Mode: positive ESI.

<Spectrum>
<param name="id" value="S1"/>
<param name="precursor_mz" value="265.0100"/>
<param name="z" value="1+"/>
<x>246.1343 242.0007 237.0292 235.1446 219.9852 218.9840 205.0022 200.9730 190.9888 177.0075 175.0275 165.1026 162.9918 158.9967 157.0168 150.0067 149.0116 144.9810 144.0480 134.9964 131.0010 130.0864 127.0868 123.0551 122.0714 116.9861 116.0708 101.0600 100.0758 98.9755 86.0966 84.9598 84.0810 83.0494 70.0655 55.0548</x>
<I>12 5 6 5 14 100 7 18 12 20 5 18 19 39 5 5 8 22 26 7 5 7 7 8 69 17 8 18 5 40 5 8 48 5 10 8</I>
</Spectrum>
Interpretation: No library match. Formula: undetermined. By mass alone: 101.0600 C5H9O2+, 55.0548 C4H7+. Elutes at 0.2 min.

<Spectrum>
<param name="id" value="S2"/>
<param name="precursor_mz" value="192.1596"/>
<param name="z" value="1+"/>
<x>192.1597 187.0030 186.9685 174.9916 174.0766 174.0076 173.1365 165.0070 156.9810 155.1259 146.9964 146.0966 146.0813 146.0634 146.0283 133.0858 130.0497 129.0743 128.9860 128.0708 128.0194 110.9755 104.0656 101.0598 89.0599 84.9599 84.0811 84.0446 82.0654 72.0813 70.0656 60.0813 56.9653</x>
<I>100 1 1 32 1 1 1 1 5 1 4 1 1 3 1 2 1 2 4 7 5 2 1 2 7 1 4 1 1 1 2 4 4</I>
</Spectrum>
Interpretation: Ion formula C9H22NO3+; adduct and structure open. Elutes at 0.3 min.

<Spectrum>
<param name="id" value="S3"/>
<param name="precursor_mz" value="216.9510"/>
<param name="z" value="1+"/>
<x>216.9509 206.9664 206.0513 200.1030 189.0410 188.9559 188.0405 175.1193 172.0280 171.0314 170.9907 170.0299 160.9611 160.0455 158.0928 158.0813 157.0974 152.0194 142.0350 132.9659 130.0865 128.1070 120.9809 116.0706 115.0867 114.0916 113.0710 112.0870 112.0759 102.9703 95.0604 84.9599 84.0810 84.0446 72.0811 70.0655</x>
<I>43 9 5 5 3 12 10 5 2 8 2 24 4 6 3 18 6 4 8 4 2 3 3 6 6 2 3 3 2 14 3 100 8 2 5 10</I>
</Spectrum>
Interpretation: Reads as inorganic or metal-containing ion. This scan alone may not settle the call. Elutes at 0.2 min.

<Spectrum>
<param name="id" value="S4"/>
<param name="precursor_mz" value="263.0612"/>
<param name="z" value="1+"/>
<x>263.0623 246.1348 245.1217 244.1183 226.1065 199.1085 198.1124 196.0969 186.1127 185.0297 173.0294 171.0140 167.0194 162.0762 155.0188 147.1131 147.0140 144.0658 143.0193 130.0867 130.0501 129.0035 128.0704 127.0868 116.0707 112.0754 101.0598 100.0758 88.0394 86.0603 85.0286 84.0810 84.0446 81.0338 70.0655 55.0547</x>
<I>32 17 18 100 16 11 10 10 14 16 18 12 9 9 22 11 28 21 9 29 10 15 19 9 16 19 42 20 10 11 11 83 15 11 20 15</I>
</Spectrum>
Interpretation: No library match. Formula: undetermined. By mass alone: 84.0446 C4H6NO+, 70.0655 C4H8N+, 55.0547 C4H7+. Often a marker: 70.0655 (proline immonium); isomers are possible. Elutes at 0.3 min.

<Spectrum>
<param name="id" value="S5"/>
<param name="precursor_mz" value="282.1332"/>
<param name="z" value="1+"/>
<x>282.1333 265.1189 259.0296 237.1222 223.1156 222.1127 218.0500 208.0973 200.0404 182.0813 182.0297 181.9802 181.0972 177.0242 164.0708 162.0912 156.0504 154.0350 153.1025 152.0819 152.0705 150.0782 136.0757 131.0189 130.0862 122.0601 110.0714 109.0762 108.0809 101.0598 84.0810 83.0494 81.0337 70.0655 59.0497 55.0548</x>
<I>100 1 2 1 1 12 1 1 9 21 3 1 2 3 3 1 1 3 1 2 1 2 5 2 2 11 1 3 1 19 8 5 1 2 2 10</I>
<ann>"precursor" "" "" "" "" "C12H16NO3+ (C2H4O2 lost)" "" "C11H14NO3+ (C3H6O2 lost)" "" "C9H12NO3+" "" "" "" "" "C9H10NO2+" "" "" "" "" "" "C8H10NO2+" "" "C8H10NO+" "" "C6H12NO2+" "C7H8NO+" "" "" "" "C5H9O2+" "C5H10N+" "C5H7O+" "" "C4H8N+" "C3H7O+" "C4H7+"</ann>
</Spectrum>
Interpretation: Tentative composition C14H20NO5+. This scan alone may not settle the call. Elutes at 0.3 min.

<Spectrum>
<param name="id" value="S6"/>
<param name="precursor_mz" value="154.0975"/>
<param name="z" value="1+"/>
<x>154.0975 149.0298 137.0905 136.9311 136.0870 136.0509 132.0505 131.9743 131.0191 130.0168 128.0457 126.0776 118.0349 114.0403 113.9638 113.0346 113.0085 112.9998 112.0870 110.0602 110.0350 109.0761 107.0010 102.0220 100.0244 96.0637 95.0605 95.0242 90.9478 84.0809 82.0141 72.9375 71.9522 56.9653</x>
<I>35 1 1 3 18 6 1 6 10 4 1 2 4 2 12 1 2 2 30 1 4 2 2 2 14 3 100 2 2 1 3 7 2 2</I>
<ann>"precursor" "" "" "" "C7H10N3+ (H2O lost)" "" "" "" "" "" "" "" "" "" "" "" "" "" "C5H10N3+ (C2H2O lost)" "" "C4H4N3O+ (C3H8 lost)" "" "" "" "" "" "C5H7N2+ (C2H5NO lost)" "" "" "" "" "" "" ""</ann>
</Spectrum>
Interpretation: Tentative composition C7H12N3O+. Another ion of the same compound would help confirm this. Elutes at 0.3 min.

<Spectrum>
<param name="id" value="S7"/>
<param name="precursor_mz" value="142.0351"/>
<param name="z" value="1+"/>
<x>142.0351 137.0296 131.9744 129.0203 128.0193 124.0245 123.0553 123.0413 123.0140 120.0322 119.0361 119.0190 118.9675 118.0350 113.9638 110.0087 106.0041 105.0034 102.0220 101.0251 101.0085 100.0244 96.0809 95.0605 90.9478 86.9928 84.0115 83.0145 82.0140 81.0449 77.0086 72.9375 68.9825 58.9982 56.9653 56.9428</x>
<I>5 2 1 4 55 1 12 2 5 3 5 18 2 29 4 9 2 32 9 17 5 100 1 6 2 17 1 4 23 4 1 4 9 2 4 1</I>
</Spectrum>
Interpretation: Probably not a sample metabolite as such: magnesium adduct ion, MgC4H8NO3+. This scan alone may not settle the call. Elutes at 0.3 min.

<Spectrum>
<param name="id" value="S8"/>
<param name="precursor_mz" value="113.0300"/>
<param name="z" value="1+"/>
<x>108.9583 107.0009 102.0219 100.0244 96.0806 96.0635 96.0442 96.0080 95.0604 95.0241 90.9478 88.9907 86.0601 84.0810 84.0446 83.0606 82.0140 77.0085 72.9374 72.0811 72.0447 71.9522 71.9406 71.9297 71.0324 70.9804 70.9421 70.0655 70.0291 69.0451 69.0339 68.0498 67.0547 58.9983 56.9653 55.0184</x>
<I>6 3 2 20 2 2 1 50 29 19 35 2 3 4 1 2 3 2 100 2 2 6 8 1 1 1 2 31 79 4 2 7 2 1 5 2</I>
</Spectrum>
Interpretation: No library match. Formula: undetermined. By mass alone: 68.0498 C4H6N+. Elutes at 0.3 min.

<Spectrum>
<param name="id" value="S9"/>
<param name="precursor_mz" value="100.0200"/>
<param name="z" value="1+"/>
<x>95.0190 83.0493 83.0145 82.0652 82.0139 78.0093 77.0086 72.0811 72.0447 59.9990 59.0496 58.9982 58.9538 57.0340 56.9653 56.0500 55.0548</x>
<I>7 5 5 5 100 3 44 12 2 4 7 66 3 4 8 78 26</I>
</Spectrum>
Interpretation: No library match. Formula: undetermined. Elutes at 0.2 min.

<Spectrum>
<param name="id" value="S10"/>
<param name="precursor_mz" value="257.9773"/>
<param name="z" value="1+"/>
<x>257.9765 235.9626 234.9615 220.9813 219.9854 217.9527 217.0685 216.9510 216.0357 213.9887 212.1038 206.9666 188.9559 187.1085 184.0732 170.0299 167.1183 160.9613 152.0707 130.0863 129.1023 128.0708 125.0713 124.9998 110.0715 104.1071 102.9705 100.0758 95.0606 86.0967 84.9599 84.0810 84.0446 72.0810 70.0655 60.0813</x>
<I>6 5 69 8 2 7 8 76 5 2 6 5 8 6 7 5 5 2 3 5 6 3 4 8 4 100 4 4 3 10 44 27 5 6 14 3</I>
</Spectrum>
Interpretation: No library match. Formula: undetermined. Elutes at 0.2 min.

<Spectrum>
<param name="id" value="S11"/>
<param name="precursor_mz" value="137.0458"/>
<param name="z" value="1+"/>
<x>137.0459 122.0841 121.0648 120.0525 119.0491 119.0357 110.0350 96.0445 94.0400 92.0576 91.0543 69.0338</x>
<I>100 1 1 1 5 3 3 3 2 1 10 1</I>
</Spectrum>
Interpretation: Ion formula C5H5N4O+; adduct and structure open. Elutes at 0.4 min.

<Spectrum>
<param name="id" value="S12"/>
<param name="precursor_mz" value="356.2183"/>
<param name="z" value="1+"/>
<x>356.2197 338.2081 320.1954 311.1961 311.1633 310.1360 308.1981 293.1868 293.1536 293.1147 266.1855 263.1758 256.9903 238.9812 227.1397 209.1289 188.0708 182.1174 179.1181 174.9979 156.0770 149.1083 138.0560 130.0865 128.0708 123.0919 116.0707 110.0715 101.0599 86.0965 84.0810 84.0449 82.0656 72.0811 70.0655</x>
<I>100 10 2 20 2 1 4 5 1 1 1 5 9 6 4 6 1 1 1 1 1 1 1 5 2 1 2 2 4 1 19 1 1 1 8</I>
<ann>"precursor" "C17H28N3O4+ (H2O lost)" "C17H26N3O3+ (2 H2O lost)" "C16H27N2O4+ (CH3NO lost)" "" "" "C16H26N3O3+ (CH4O2 lost)" "C16H25N2O3+ (CH5NO2 lost)" "" "" "C14H24N3O2+ (C3H6O3 lost)" "C15H23N2O2+ (C2H7NO3 lost)" "" "" "C11H19N2O3+" "C11H17N2O2+" "C11H10NO2+" "C10H16NO2+" "C10H15N2O+" "" "C6H10N3O2+" "C9H13N2+" "C7H8NO2+" "C6H12NO2+" "C6H10NO2+" "C7H11N2+" "C5H10NO2+" "C5H8N3+" "C5H9O2+" "C5H12N+" "C5H10N+" "C4H6NO+" "C5H8N+" "" "C4H8N+"</ann>
</Spectrum>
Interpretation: C17H30N3O5+; most likely C17H29N3O5 as [M+H]+. No structure assigned. Likely class: Carboxylic acids and derivatives. Elutes at 0.4 min.
Candidates for C17H29N3O5 [M+H]+, with the chance of each: NC(CCCCN=C1CNCC(CC=CCC(=O)O)C1CO)C(=O)O (in silico) 15%; other 85%

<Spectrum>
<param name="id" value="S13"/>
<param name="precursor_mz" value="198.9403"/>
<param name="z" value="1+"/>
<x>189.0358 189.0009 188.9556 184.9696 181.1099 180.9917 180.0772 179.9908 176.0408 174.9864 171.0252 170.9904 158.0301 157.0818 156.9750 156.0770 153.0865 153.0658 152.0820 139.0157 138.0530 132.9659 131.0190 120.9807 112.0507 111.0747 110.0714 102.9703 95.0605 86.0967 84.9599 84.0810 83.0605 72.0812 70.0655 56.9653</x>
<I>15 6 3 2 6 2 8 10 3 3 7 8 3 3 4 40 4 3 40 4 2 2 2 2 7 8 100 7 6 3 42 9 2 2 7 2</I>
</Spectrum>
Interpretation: Probably not a sample metabolite as such: calcium adduct ion, CaCH3O9+. Elutes at 0.3 min.

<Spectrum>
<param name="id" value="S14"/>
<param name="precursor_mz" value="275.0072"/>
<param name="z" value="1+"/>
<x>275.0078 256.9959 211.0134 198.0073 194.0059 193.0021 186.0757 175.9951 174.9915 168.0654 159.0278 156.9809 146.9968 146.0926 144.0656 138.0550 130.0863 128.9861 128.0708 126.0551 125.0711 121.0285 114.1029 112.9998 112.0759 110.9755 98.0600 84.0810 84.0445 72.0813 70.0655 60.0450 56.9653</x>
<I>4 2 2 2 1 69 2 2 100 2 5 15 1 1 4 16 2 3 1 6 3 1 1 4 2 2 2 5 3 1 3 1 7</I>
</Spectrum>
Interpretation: Reads as metal adduct ion. This scan alone may not settle the call. Elutes at 0.4 min.

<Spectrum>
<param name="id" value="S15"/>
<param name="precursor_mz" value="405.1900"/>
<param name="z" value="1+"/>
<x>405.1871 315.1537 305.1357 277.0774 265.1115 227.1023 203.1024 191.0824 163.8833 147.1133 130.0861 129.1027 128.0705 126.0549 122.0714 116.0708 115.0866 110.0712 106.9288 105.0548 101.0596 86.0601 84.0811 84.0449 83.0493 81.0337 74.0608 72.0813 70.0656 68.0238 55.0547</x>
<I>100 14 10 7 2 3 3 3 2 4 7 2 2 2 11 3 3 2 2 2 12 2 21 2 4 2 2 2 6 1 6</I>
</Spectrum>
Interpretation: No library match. Formula: undetermined. By mass alone: 129.1027 C6H13N2O+, 122.0714 C6H8N3+, 116.0708 C5H10NO2+, 115.0866 C5H11N2O+, 110.0712 C5H8N3+, 105.0548 C4H9O3+, 86.0601 C4H8NO+, 84.0811 C5H10N+, 84.0449 C4H6NO+, 83.0493 C5H7O+, 81.0337 C5H5O+, 74.0608 C3H8NO+, 72.0813 C4H10N+, 70.0656 C4H8N+, 68.0238 C2H2N3+, 55.0547 C4H7+. Often a marker: 84.0811 (lysine or pipecolate immonium), 70.0656 (proline immonium); isomers are possible. Elutes at 0.3 min.

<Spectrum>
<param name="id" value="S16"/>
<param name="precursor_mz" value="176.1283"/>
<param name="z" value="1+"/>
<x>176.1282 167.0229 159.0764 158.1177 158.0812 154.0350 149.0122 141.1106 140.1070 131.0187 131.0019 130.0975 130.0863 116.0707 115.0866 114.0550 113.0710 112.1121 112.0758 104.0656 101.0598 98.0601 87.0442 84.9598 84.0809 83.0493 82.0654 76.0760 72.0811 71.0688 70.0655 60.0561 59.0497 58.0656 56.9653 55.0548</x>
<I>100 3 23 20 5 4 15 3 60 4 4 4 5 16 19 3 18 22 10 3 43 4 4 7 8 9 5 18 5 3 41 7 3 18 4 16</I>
<ann>"precursor" "" "" "C8H16NO2+ (H2O lost)" "" "" "" "" "C8H14NO+ (2 H2O lost)" "" "" "" "C6H12NO2+ (C2H6O lost)" "C5H10NO2+ (C3H8O lost)" "" "C5H8NO2+ (C3H10O lost)" "" "C7H14N+ (CH2O2 + H2O lost)" "C6H10NO+ (C2H8O2 lost)" "" "C5H9O2+ (C3H9NO lost)" "C5H8NO+ (C3H10O2 lost)" "C4H7O2+ (C4H11NO lost)" "" "C5H10N+ (C3H8O3 lost)" "C5H7O+ (C3H11NO2 lost)" "C5H8N+ (C3H10O3 lost)" "C3H10NO+" "C4H10N+" "" "C4H8N+" "" "C3H7O+" "C3H8N+" "" "C4H7+"</ann>
</Spectrum>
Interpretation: Tentatively 5-(2-hydroxypropylamino)pentanoic acid, CC(O)CNCCCCC(=O)O (C8H17NO3, [M+H]+). Elutes at 0.3 min.
Candidates for C8H17NO3 [M+H]+, with the chance of each: 5-(2-hydroxypropylamino)pentanoic acid, CC(O)CNCCCCC(=O)O 61%; 5-(3-hydroxypropylamino)pentanoic acid, O=C(O)CCCCNCCCO 9%; other 30%

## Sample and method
Organism or sample type: Rattus norvegicus
Acquired on: Q Exactive
Preparation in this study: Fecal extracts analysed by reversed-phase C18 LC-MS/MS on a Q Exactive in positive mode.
Material: feces
Treatment: control diet
Data set: ONR Primary - Rat - fecal
Accession: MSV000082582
